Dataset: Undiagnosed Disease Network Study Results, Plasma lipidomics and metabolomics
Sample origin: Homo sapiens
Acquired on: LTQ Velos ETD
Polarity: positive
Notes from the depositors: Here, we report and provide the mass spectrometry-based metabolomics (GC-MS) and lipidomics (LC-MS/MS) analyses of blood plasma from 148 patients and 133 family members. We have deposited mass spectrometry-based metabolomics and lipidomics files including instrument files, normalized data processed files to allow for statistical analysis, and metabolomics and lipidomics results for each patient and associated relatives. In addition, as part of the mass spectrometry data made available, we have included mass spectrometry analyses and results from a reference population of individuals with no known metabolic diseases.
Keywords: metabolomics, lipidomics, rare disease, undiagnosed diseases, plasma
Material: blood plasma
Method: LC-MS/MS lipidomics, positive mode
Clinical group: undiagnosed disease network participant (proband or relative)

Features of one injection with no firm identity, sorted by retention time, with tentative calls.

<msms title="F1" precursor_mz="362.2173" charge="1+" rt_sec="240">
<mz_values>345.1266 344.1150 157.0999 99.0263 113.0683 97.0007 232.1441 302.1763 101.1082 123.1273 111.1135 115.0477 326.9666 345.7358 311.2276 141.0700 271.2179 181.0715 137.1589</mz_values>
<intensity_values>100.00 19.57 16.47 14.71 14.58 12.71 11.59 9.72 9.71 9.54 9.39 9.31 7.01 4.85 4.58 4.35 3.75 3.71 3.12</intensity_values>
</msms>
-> Ion formula C17H32NO7+; adduct and structure open. This scan alone may not settle the call. Some main peaks are unassigned, so the spectrum may be mixed.

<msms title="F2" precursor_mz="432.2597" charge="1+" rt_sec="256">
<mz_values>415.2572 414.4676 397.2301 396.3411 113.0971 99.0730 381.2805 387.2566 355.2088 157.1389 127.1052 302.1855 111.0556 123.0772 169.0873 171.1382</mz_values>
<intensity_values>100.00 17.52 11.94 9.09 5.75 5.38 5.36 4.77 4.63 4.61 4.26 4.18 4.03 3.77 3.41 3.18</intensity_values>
<ion>"C21H37NO7+•" "" "" "" "" "" "" "" "" "" "" "" "" "" "" ""</ion>
</msms>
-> Tentative composition C21H38NO8+. This scan alone may not settle the call. Confidence 0.66.

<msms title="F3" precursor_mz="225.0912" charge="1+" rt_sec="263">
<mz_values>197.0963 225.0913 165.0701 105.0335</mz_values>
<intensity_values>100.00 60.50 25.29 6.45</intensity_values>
<ion>"C14H13O+ (CO lost)" "precursor" "C13H9+ (C2H4O2 lost)" "C7H5O+"</ion>
</msms>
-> Tentatively methyl 2-hydroxy-2,2-diphenylacetate, COC(=O)C(O)(c1ccccc1)c1ccccc1 (C15H14O3, [M+H-H2O]+). Confidence 0.69.
Possible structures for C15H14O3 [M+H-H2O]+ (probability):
methyl 2-hydroxy-2,2-diphenylacetate, COC(=O)C(O)(c1ccccc1)c1ccccc1: 0.69
something else: 0.31

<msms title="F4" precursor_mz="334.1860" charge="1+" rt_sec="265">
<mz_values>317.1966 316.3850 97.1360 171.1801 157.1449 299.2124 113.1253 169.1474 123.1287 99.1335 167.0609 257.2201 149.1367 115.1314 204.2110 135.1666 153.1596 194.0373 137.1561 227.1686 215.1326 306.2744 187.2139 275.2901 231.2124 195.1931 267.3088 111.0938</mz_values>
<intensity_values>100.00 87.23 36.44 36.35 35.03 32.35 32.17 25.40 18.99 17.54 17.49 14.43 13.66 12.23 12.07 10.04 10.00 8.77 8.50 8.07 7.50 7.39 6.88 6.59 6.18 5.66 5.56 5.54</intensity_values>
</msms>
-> Ion formula C15H28NO7+; adduct and structure open. This scan alone may not settle the call.

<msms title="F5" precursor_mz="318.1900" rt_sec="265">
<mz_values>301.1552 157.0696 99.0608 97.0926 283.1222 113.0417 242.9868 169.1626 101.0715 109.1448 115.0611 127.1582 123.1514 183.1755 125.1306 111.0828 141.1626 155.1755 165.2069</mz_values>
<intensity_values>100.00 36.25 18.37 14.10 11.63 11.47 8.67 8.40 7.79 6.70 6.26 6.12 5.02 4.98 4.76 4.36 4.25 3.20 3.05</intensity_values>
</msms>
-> Ion formula C15H28NO6+; adduct and structure open. This scan alone may not settle the call. Some main peaks are unassigned, so the spectrum may be mixed.

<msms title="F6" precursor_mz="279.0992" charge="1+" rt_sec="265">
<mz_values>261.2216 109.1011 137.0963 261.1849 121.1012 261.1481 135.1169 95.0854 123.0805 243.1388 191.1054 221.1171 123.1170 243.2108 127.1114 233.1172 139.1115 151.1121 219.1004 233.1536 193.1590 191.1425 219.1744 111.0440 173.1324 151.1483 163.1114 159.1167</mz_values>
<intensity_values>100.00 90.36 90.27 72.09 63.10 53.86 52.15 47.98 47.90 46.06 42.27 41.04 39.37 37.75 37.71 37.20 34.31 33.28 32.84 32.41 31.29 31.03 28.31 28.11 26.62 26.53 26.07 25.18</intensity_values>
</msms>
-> Low-mass fragments fit 159.1167 C12H15+, 151.1121 C10H15O+, 139.1115 C9H15O+, 137.0963 C9H13O+, 135.1169 C10H15+, 127.1114 C8H15O+, 123.1170 C9H15+, 123.0805 C8H11O+, 121.1012 C9H13+, 111.0440 C6H7O2+, 109.1011 C8H13+, 95.0854 C7H11+.

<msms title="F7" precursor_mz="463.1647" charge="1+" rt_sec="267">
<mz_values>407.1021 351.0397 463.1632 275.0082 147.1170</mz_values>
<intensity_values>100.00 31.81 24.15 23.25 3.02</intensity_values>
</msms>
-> Mass differences fit C4H8 to 407.1021. Tentative formulas, best first: C21H27N4O6S+ (score 0.18, explains 100%).

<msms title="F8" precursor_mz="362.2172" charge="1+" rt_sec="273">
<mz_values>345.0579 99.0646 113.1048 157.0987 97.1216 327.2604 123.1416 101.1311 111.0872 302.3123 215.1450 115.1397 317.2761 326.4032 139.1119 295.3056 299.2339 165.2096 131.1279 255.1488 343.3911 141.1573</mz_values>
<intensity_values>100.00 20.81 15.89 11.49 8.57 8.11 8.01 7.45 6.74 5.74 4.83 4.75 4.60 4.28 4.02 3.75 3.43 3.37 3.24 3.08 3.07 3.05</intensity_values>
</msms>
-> Ion formula C17H32NO7+; adduct and structure open. This scan alone may not settle the call.

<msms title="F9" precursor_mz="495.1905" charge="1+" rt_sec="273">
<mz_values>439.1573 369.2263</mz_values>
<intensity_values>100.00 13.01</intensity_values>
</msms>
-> Unknown.

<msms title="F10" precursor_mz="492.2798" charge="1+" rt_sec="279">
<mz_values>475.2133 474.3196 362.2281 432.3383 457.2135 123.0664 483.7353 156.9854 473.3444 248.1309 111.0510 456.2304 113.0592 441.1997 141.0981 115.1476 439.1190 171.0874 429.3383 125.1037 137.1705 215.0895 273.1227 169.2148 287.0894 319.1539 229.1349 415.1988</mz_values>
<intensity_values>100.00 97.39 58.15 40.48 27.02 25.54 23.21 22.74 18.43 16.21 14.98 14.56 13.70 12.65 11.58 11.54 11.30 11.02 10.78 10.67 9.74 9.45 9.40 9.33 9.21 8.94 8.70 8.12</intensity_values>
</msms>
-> Ion formula C23H42NO10+; adduct and structure open. This scan alone may not settle the call.

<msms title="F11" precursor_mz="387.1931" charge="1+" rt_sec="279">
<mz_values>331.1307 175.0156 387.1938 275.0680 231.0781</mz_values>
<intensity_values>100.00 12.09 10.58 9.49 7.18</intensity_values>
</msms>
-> Mass differences fit C4H8 to 331.1307. Tentative formulas, best first: C19H32O6P+ (score 0.44, explains 100%).

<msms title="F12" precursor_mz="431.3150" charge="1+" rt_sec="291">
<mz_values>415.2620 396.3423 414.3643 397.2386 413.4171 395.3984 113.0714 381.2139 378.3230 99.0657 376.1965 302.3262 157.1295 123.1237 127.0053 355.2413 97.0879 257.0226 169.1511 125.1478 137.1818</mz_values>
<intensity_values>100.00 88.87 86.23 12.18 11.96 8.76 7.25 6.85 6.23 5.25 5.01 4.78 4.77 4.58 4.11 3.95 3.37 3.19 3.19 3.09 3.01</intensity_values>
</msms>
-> Tentative composition C27H43O4+. This scan alone may not settle the call. Some main peaks are unassigned, so the spectrum may be mixed.

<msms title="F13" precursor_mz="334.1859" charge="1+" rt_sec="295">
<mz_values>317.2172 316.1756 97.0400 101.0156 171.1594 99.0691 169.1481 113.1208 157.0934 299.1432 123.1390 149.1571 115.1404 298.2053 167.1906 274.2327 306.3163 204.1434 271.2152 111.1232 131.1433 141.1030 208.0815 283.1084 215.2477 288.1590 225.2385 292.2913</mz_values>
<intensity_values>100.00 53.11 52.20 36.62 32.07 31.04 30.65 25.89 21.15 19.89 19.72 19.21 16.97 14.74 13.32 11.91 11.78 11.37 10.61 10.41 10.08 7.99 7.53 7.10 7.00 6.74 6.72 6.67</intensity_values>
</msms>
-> Ion formula C15H28NO7+; adduct and structure open. This scan alone may not settle the call.

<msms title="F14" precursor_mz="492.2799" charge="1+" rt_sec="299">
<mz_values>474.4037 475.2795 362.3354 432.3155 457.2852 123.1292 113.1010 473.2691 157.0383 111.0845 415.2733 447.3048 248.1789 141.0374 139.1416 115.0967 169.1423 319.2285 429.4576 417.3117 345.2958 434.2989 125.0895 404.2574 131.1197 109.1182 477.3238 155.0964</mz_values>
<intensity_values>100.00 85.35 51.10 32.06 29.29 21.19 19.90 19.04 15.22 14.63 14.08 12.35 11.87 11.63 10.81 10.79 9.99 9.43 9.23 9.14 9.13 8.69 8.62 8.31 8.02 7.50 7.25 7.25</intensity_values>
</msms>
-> Ion formula C23H42NO10+; adduct and structure open. This scan alone may not settle the call.

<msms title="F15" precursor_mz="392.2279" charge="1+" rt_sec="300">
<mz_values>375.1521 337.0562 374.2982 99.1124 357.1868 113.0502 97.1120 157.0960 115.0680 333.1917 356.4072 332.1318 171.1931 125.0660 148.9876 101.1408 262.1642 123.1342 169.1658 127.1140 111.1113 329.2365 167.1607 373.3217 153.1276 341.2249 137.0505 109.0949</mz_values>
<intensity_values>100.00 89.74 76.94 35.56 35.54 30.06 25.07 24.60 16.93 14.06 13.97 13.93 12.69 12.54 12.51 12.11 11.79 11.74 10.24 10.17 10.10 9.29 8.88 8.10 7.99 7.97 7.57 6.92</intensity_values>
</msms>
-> Tentative composition C18H34NO8+. This scan alone may not settle the call.

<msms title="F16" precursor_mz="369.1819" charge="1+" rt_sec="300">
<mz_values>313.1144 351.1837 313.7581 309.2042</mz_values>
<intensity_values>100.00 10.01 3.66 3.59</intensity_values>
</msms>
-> Tentative composition C21H25N2O4+. This scan alone may not settle the call. Some main peaks are unassigned, so the spectrum may be mixed.

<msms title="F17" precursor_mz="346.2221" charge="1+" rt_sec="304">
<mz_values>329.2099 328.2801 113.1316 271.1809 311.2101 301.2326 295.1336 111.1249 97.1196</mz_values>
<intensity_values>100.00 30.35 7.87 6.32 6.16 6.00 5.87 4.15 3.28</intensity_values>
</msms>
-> Ion formula C17H32NO6+; adduct and structure open. This scan alone may not settle the call. Some main peaks are unassigned, so the spectrum may be mixed.

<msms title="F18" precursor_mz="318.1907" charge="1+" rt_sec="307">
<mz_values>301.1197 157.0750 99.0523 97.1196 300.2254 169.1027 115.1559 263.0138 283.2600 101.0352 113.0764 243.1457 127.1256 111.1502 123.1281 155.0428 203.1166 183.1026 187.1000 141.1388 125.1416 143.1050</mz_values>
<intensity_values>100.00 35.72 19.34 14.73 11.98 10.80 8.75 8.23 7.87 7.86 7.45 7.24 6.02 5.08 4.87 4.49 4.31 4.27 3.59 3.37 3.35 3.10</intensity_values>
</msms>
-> Ion formula C15H28NO6+; adduct and structure open. This scan alone may not settle the call. Some main peaks are unassigned, so the spectrum may be mixed.

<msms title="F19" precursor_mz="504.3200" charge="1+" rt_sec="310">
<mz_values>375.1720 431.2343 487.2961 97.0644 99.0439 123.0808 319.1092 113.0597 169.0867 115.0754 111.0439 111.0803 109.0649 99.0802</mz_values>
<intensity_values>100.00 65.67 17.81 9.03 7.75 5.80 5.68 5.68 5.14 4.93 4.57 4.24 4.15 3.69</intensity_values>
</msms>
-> Low-mass fragments fit 123.0808 C8H11O+, 113.0597 C6H9O2+, 99.0439 C5H7O2+.
